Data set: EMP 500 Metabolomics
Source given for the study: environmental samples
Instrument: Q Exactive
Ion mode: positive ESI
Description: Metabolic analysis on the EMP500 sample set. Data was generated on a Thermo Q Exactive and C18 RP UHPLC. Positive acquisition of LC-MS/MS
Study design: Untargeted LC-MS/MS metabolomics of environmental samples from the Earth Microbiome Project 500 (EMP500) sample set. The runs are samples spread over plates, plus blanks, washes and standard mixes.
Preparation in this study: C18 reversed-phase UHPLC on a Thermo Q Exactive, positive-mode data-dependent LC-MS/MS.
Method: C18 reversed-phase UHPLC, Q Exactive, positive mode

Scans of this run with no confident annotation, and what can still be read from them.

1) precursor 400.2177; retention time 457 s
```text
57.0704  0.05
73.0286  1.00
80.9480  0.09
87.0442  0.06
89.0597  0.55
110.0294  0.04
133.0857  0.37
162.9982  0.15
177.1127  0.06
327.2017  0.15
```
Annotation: Ion formula probably C16H34NO10+. The call may need more than this one scan.
Fragment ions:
57.0704: C4H9+
73.0286: C3H5O2+
87.0442: C4H7O2+
89.0597: C4H9O2+
133.0857: C6H13O3+
177.1127: C8H17O4+
327.2017: C14H31O8+ (loss of C2H3NO2)

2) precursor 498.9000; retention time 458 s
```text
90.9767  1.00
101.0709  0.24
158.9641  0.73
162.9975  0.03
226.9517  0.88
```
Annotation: Likely salt cluster ion: C7H3O10F6Na6+.

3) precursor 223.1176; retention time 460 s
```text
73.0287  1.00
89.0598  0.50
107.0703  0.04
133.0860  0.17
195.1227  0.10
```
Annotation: Tentatively 2-[2-[2-(2-hydroxyethoxy)ethoxy]ethoxy]ethyl formate, O=COCCOCCOCCOCCO (C9H18O6, [M+H]+). Likely class: Carboxylic acids and derivatives.
Fragment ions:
73.0287: C3H5O2+
89.0598: C4H9O2+
133.0860: C6H13O3+ (loss of C3H6O3)
195.1227: C8H19O5+ (loss of CO)
Candidates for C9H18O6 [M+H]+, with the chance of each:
2-[2-[2-(2-hydroxyethoxy)ethoxy]ethoxy]ethyl formate, O=COCCOCCOCCOCCO (0.54)
something else (0.46)

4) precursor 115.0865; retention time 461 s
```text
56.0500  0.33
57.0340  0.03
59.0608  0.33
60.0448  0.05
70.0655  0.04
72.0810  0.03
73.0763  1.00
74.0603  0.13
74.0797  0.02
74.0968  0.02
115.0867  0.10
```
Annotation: Ion C5H11N2O+, likely [M+H]+ of C5H10N2O; structure open.
Fragment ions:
56.0500: C3H6N+ (loss of C2H5NO)
59.0608: C2H7N2+ (loss of C3H4O)
60.0448: C2H6NO+ (loss of C3H5N)
73.0763: C3H9N2+ (loss of C2H2O)
74.0603: C3H8NO+ (loss of C2H3N)
115.0867: precursor
Candidates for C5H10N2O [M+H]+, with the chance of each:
N-(1-aminopropylidene)acetamide, CCC(N)=NC(C)=O (0.10)
N-ethanimidoyl-N-methylacetamide, CC(=N)N(C)C(C)=O (0.05)
something else (0.85)

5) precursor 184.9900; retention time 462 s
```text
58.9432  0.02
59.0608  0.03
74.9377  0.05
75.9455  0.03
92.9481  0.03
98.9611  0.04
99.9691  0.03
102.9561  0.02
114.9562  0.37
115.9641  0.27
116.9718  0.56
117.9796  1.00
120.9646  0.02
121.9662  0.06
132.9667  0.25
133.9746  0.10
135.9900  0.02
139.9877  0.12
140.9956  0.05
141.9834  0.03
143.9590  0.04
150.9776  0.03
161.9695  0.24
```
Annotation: Reads as inorganic or metal-containing ion.

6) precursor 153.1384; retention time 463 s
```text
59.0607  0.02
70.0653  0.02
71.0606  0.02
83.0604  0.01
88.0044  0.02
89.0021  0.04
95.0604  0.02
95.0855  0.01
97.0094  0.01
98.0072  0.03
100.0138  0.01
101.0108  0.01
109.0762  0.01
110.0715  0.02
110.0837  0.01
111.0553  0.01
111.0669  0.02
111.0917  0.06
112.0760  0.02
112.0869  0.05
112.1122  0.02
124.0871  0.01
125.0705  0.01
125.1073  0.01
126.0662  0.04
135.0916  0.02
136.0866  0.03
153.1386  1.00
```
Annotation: Ion formula probably C9H17N2+.

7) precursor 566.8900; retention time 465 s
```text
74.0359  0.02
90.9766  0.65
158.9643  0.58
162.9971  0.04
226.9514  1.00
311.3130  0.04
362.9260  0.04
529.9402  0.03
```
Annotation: Reads as inorganic or metal-containing ion.

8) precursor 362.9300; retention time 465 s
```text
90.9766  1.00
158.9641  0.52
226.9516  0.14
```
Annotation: Likely salt cluster ion: C2H9O10SNa6+.

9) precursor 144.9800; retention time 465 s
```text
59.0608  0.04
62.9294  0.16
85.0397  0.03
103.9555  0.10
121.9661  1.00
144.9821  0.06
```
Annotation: Reads as inorganic or metal-containing ion. This scan alone may not settle the call.

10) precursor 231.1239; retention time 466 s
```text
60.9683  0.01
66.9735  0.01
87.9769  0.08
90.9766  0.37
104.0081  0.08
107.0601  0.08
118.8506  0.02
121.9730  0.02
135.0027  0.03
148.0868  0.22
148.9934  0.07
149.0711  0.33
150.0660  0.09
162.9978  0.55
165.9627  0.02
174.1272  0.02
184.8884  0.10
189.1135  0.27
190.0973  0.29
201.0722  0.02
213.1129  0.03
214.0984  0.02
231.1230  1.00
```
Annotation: Ion formula C12H15N4O+; adduct and structure open. This scan alone may not settle the call.
Fragment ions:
107.0601: C6H7N2+
148.0868: C8H10N3+ (loss of C4H5NO)
149.0711: C8H9N2O+ (loss of C4H6N2)
150.0660: C7H8N3O+ (loss of C5H7N)
189.1135: C10H13N4+ (loss of C2H2O)
190.0973: C10H12N3O+ (loss of C2H3N)
213.1129: C12H13N4+ (loss of H2O)
231.1230: precursor

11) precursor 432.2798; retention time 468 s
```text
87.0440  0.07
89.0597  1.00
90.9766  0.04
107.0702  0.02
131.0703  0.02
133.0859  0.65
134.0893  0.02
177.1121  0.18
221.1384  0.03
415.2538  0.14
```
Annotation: [M+NH4]+ of C18H38O10, probably Nonaethylene glycol, OCCOCCOCCOCCOCCOCCOCCOCCOCCO. Likely class: Organooxygen compounds.
Fragment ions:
87.0440: C4H7O2+
89.0597: C4H9O2+
133.0859: C6H13O3+
177.1121: C8H17O4+
415.2538: C18H39O10+ (loss of NH3)
Candidates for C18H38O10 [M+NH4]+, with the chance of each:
Nonaethylene glycol, OCCOCCOCCOCCOCCOCCOCCOCCOCCO (0.88)
something else (0.12)

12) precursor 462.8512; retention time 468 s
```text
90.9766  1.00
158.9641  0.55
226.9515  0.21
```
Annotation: Likely salt cluster ion: C4H8O10Cl2Na6K+.

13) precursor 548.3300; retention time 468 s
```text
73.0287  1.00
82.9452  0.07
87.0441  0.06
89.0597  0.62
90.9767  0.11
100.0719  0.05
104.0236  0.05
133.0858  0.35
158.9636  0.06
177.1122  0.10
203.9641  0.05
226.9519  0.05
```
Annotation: Ion C23H50NO13+, likely [M+NH4]+ of C23H46O13; structure open. Likely class: Carboxylic acids and derivatives.
Fragment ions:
73.0287: C3H5O2+
87.0441: C4H7O2+
89.0597: C4H9O2+
133.0858: C6H13O3+
177.1122: C8H17O4+
Candidates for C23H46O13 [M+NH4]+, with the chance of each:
O=COCCOCCOCCOCCOCCOCCOCCOCCOCCOCCOCCO (in silico) (0.20)
something else (0.80)

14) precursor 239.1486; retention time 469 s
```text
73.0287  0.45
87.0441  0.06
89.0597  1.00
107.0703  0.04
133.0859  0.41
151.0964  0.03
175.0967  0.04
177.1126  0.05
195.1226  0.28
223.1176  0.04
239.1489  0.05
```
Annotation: [M+H]+ of C10H22O6, probably pentaethylene glycol, OCCOCCOCCOCCOCCO. Likely class: Organooxygen compounds.
Fragment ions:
73.0287: C3H5O2+
87.0441: C4H7O2+
89.0597: C4H9O2+
133.0859: C6H13O3+
177.1126: C8H17O4+ (loss of C2H6O2)
195.1226: C8H19O5+ (loss of C2H4O)
223.1176: C9H19O6+ (loss of CH4)
239.1489: precursor
Candidates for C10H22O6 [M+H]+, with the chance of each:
pentaethylene glycol, OCCOCCOCCOCCOCCO (0.88)
something else (0.12)

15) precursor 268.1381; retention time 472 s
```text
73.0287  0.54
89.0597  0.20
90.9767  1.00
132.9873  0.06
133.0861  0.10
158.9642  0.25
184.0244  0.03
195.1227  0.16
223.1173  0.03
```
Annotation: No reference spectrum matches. Formula: undetermined. By mass alone: 133.0861 C6H13O3+, 89.0597 C4H9O2+, 73.0287 C3H5O2+. Often a marker: 89.0597 (polyethylene glycol unit); isomers are possible.

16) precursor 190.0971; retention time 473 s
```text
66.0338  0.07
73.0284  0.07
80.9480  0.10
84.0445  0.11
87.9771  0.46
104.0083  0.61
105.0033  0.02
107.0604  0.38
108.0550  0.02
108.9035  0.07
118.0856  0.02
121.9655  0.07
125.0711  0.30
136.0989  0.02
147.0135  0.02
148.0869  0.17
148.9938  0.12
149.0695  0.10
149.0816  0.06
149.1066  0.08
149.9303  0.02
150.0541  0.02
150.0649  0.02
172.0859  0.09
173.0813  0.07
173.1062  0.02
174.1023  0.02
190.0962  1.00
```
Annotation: Ion formula probably C10H12N3O+.

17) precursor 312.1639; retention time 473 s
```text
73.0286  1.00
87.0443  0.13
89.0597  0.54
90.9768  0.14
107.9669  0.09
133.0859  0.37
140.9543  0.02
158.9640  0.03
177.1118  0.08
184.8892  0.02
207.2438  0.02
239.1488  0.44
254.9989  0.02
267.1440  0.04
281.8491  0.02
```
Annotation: Ion C12H26NO8+, likely [M+NH4]+ of C12H22O8; structure open. Likely class: Carboxylic acids and derivatives.
Fragment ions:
73.0286: C3H5O2+
87.0443: C4H7O2+
89.0597: C4H9O2+
133.0859: C6H13O3+
177.1118: C8H17O4+
239.1488: C10H23O6+ (loss of C2H3NO2)
Candidates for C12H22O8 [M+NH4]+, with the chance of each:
O=COCCOCCOCCOCCOCCOC=O (in silico) (0.18)
something else (0.82)

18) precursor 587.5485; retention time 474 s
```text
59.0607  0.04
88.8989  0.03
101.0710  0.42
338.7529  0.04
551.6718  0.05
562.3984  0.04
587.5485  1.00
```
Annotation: Reads as inorganic or metal-containing ion. This scan alone may not settle the call.

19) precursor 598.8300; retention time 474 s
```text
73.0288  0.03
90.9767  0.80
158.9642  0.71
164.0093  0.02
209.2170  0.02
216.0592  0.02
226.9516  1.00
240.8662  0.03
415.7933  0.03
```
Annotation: Reads as inorganic or metal-containing ion.
